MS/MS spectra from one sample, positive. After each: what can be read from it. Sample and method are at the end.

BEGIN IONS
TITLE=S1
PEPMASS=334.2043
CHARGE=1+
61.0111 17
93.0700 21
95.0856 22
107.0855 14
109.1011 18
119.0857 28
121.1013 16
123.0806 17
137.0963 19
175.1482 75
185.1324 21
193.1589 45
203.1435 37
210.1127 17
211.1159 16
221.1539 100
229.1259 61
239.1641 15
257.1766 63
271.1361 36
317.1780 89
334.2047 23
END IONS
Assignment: Precursor loses NH3 to 317.1780. Main product ions: 317.1780 C16H29O4S+, 221.1539 C14H21O2+, 175.1482 C13H19+. Ion C16H32NO4S+, likely [M+NH4]+ of C16H28O4S; structure open. Elutes at 4.0 min.

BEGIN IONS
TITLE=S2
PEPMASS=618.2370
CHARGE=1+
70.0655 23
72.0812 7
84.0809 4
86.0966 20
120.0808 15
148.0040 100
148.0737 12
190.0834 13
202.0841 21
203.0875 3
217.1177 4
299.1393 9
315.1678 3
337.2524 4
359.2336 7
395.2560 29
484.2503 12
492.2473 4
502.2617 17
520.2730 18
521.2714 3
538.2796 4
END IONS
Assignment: Fragment formulas: 520.2730 C26H43NNaO6S+, 202.0841 C10H13NNaO2+, 190.0834 C9H13NNaO2+, 120.0808 C8H10N+, 86.0966 C5H12N+, 70.0655 C4H8N+. Tentatively 3-Sulfocholyltaurine, CC(CCC(=O)NCCS(=O)(=O)O)C1CCC2C3C(O)CC4CC(OS(=O)(=O)O)CCC4(C)C3CC(O)C12C or a related isomer (C26H45NO10S2, [M+Na]+). Class: Steroids and steroid derivatives. Elutes at 3.9 min.
Ranked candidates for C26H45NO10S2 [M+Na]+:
- 3-Sulfocholyltaurine, CC(CCC(=O)NCCS(=O)(=O)O)C1CCC2C3C(O)CC4CC(OS(=O)(=O)O)CCC4(C)C3CC(O)C12C: 0.13
- CC(CCC(=O)NCCS(=O)(=O)O)C1CCC2C3C(OS(=O)(=O)O)CC4CC(O)CCC4(C)C3CC(O)C12C: 0.09
- CC(CCC(=O)NCCS(=O)(=O)O)C1CCC2C3C(OS(=O)(=O)O)C(O)C4CC(O)CCC4(C)C3CCC12C: 0.07
- not listed: 0.71

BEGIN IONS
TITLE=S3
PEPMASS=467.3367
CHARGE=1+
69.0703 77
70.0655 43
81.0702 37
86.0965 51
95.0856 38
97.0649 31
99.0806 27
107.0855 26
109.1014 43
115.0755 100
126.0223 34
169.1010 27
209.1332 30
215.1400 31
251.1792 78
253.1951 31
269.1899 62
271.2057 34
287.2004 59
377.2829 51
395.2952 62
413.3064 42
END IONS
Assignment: Precursor loses 3 H2O to 413.3064. By mass alone: 115.0755 C6H11O2+, 109.1014 C8H13+, 86.0965 C5H12N+, 70.0655 C4H8N+, 69.0703 C5H9+. Often a marker: 86.0965 (leucine or isoleucine immonium), 70.0655 (proline immonium); isomers are possible. No formula scored well. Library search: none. Elutes at 3.9 min.

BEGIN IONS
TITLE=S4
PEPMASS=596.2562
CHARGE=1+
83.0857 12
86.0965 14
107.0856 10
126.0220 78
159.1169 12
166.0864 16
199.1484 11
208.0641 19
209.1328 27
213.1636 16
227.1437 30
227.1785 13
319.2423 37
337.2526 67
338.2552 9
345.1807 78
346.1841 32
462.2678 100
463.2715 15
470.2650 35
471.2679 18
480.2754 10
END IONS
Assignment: Ion formula C26H46NO10S2+; adduct and structure open. Class: Steroids and steroid derivatives. Elutes at 3.9 min.

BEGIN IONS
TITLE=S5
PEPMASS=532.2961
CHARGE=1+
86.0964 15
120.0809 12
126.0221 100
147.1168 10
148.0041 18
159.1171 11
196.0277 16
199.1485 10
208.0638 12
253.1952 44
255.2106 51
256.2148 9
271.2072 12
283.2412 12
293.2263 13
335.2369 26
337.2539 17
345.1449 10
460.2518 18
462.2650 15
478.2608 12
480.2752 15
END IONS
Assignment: By mass alone: 159.1171 C12H15+, 147.1168 C11H15+, 120.0809 C8H10N+, 86.0964 C5H12N+. No formula scored well. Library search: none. Elutes at 3.9 min.

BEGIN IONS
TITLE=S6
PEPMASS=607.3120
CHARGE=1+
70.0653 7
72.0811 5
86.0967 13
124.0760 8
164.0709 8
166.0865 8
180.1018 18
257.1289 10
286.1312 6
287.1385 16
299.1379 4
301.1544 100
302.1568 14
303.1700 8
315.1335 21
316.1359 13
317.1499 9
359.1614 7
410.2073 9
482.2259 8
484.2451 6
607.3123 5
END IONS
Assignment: Assigned ions: 315.1335 C17H19N2O4+, 301.1544 C17H21N2O3+. Ion C33H43N4O7+, likely [M+H]+ of C33H42N4O7; structure open. Class: Tetrapyrroles and derivatives. Elutes at 3.9 min.

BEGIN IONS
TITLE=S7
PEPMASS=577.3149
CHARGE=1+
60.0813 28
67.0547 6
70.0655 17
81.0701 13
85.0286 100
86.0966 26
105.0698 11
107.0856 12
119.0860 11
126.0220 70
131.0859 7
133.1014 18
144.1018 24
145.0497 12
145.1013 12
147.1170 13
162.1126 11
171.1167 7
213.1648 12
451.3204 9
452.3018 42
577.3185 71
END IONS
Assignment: By mass alone: 144.1018 C7H14NO2+, 133.1014 C10H13+, 86.0966 C5H12N+, 85.0286 C4H5O2+, 60.0813 C3H10N+. Often a marker: 86.0966 (leucine or isoleucine immonium), 85.0286 (the acylcarnitine marker); isomers are possible. No formula scored well. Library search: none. Elutes at 4.0 min.

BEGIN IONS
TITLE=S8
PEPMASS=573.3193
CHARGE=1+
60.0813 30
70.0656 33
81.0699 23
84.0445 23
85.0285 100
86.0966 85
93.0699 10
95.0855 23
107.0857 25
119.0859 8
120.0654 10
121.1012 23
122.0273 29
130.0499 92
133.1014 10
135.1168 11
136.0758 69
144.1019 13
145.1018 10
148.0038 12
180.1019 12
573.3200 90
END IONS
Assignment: By mass alone: 136.0758 C8H10NO+, 130.0499 C5H8NO3+, 86.0966 C5H12N+, 85.0285 C4H5O2+, 70.0656 C4H8N+. Often a marker: 136.0758 (tyrosine immonium), 86.0966 (leucine or isoleucine immonium), 85.0285 (the acylcarnitine marker); isomers are possible. No formula scored well. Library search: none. Elutes at 4.0 min.

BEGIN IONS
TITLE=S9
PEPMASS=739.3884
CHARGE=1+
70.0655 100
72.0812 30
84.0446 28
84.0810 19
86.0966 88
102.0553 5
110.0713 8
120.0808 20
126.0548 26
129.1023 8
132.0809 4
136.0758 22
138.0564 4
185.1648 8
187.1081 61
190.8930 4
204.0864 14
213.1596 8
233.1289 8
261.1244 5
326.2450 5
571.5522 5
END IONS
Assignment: By mass alone: 126.0548 C6H8NO2+, 86.0966 C5H12N+, 84.0446 C4H6NO+, 72.0812 C4H10N+, 70.0655 C4H8N+. Often a marker: 86.0966 (leucine or isoleucine immonium), 84.0446 (glutamate or glutamine fragment), 70.0655 (proline immonium); isomers are possible. No formula scored well. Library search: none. Elutes at 3.9 min.

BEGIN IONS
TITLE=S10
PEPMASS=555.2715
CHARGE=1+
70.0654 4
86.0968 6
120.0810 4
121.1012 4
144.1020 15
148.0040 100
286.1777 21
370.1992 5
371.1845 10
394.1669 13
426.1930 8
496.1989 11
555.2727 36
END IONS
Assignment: Precursor loses C3H9N to 496.1989. By mass alone: 144.1020 C7H14NO2+, 86.0968 C5H12N+. No formula scored well. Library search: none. Elutes at 4.0 min.

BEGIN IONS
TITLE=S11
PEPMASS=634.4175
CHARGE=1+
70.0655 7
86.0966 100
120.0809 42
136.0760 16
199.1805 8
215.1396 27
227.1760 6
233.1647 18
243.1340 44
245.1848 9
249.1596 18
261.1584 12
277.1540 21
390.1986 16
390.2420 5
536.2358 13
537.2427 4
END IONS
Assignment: Fragment formulas: 277.1540 C15H21N2O3+, 243.1340 C11H19N2O4+, 233.1647 C14H21N2O+, 215.1396 C10H19N2O3+, 120.0809 C8H10N+, 86.0966 C5H12N+. Tentative composition C33H56N5O7+. Elutes at 3.9 min.

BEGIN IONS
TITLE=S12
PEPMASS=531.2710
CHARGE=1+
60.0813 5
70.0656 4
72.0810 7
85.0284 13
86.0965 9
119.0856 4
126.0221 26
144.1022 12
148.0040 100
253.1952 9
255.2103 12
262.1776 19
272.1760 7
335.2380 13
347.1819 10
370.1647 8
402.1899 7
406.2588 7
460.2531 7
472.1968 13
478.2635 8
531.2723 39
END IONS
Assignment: Precursor loses C3H9N to 472.1968. Ion C23H44N2NaO8S+, likely [M+Na]+ of C23H44N2O8S; structure open. Class: Fatty Acyls. This ion alone may not settle the call. Elutes at 3.8 min.

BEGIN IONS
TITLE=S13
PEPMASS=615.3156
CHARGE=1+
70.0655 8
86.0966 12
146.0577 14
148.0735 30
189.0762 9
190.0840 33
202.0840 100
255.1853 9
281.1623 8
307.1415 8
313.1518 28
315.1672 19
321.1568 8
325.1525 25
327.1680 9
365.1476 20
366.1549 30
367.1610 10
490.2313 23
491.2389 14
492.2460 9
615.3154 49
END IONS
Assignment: Tentatively Urobilinogen, CCC1=C(C)C(Cc2[nH]c(Cc3[nH]c(CC4NC(=O)C(C)=C4CC)c(C)c3CCC(=O)O)c(CCC(=O)O)c2C)NC1=O (C33H44N4O6, [M+Na]+). Class: Tetrapyrroles and derivatives. Elutes at 3.8 min.
Ranked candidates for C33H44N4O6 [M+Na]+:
- Urobilinogen, CCC1=C(C)C(Cc2[nH]c(Cc3[nH]c(CC4NC(=O)C(C)=C4CC)c(C)c3CCC(=O)O)c(CCC(=O)O)c2C)NC1=O: 0.63
- CCC1=C(C)C(Cc2[nH]c(Cc3[nH]c(CC4NC(=O)C(CC)=C4C)c(C)c3CCC(=O)O)c(CCC(=O)O)c2C)NC1=O: 0.04
- not listed: 0.33

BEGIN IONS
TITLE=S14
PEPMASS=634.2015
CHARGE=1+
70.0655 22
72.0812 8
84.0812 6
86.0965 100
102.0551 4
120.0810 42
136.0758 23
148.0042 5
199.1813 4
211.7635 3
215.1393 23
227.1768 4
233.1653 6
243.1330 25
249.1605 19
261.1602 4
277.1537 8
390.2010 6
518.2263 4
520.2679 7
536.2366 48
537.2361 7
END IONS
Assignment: By mass alone: 136.0758 C8H10NO+, 120.0810 C8H10N+, 86.0965 C5H12N+, 72.0812 C4H10N+, 70.0655 C4H8N+. Often a marker: 136.0758 (tyrosine immonium), 120.0810 (phenylalanine immonium), 86.0965 (leucine or isoleucine immonium); isomers are possible. No formula scored well. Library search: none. Elutes at 4.0 min.

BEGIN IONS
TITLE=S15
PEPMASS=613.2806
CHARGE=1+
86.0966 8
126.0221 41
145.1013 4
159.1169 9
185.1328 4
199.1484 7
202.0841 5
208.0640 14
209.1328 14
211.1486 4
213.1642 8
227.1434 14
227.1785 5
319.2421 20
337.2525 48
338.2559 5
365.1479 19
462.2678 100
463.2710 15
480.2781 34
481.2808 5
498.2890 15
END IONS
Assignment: Ion formula C26H49N2O10S2+; adduct and structure open. Elutes at 3.8 min.

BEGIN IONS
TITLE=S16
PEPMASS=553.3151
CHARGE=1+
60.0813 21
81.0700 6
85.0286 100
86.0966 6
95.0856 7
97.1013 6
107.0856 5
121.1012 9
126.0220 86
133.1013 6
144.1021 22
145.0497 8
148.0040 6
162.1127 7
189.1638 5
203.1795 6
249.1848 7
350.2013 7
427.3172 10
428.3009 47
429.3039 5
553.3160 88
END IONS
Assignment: Tentative composition C25H49N2O9S+. Elutes at 3.8 min.
Ranked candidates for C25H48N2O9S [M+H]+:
- C[N+](C)(C)CC(CC(=O)[O-])OC(=O)CC(O)CCCCCCCCCCCCC(=O)NCCS(=O)(=O)O (in silico): 0.12
- not listed: 0.88

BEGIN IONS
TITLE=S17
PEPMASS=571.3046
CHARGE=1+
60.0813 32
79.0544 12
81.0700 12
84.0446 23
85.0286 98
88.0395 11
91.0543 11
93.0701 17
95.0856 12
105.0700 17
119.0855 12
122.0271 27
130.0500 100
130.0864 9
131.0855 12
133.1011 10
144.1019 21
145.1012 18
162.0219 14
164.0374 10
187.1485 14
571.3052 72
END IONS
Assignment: Tentative composition C26H48N2NaO8S+. This ion alone may not settle the call. Elutes at 3.8 min.

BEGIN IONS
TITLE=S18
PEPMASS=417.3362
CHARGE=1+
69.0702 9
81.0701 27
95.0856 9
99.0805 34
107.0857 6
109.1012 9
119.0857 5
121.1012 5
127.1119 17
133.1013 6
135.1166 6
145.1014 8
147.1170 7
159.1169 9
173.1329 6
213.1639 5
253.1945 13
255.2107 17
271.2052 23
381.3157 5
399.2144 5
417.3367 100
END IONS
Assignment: Precursor loses 2 H2O to 381.3157. By mass alone: 159.1169 C12H15+, 127.1119 C8H15O+, 99.0805 C6H11O+, 81.0701 C6H9+, 69.0702 C5H9+. No formula scored well. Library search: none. Elutes at 3.9 min.

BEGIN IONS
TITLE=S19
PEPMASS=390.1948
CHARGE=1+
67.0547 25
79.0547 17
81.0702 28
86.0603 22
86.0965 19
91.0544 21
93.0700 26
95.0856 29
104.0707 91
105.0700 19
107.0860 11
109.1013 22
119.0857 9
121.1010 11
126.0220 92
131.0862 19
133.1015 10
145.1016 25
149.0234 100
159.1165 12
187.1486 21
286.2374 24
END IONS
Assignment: By mass alone: 145.1016 C11H13+, 104.0707 C4H10NO2+, 95.0856 C7H11+, 93.0700 C7H9+, 81.0702 C6H9+. Candidate ion formulas, none certain: C18H32NO6S+, score 0.82. The first would be C18H31NO6S as [M+H]+. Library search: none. Elutes at 3.8 min.

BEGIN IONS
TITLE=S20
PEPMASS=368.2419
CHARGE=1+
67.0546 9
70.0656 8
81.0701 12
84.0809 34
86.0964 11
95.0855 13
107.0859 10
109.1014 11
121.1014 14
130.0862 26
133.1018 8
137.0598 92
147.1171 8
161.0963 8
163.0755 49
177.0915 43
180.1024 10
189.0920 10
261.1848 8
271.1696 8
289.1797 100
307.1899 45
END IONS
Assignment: By mass alone: 130.0862 C6H12NO2+, 121.1014 C9H13+, 95.0855 C7H11+, 84.0809 C5H10N+, 81.0701 C6H9+. Often a marker: 84.0809 (lysine or pipecolate immonium); isomers are possible. Candidate ion formulas, none certain: C20H34NO5+, score 0.53. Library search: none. Elutes at 3.9 min.

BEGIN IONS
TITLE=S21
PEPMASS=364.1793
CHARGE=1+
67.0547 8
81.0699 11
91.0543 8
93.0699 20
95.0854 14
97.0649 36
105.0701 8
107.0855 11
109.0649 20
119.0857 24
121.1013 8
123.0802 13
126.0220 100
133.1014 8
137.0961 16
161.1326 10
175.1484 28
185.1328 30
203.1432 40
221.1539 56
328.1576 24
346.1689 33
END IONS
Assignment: Precursor loses H2O to 346.1689, 2 H2O to 328.1576. Main product ions: 221.1539 C14H21O2+, 126.0220 C2H8NO3S+. A weak lead: FA 14:2;O2 amide of taurine, C16H29NO6S, [M+H]+. Elutes at 3.9 min.

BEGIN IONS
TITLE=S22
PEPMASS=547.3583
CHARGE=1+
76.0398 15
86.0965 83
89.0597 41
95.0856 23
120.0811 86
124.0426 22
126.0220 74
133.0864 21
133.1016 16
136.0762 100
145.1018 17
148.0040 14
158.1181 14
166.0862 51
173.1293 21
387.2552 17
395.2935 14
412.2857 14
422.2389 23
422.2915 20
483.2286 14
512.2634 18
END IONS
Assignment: Candidate ion formulas, none certain: C27H51N2O9+, score 0.50. If C27H51N2O9+: assigned ions: 136.0762 C8H10NO+, 120.0811 C8H10N+. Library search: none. Elutes at 4.0 min.
